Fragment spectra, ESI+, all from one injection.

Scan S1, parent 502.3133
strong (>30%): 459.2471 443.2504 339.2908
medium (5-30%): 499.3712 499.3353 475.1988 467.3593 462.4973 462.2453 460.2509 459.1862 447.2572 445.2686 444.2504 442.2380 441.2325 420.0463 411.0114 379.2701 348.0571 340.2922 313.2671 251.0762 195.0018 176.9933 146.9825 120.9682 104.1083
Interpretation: Best ion formula, uncertain: C22H49NO9P+. This ion alone may not settle the call. Much of the strong signal is not assigned to this ion. Retention 8.9 min.

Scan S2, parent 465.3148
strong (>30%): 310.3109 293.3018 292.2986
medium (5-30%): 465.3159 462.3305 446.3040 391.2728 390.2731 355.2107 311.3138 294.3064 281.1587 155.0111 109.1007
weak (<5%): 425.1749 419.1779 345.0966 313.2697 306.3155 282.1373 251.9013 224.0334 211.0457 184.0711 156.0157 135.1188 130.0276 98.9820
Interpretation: Best ion formula, uncertain: C23H47NO6P+. What was isolated is the M+1 isotope of that ion. Retention 9.1 min.

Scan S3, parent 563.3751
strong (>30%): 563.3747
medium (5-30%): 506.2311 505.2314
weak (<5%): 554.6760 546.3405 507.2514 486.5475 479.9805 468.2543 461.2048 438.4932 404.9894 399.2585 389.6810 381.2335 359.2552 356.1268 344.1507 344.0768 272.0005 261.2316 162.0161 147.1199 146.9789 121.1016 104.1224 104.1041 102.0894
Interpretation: Small ions: 121.1016 C9H13+. No confident formula. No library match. Retention 8.1 min.

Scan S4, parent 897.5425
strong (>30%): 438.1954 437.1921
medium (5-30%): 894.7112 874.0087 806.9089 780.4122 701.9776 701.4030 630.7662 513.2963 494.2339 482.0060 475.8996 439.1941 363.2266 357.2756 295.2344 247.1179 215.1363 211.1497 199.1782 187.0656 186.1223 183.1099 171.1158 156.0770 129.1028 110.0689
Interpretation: Small ions: 171.1158 C13H15+. No confident formula. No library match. Retention 7.8 min.

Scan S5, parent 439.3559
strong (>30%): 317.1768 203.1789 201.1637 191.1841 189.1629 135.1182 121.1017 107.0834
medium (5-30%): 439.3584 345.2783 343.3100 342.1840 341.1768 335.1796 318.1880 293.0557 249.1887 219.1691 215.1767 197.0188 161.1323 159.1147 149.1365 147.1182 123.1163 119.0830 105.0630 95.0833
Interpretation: Composition C30H47O2+; not identified further. Much of the strong signal is not assigned to this ion. Retention 10.5 min.

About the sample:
MS platform: maXis
Preparation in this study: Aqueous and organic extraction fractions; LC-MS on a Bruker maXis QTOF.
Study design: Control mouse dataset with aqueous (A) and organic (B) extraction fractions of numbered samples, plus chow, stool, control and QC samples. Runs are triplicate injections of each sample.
Run type: pooled QC
Dataset: Mouse dataset
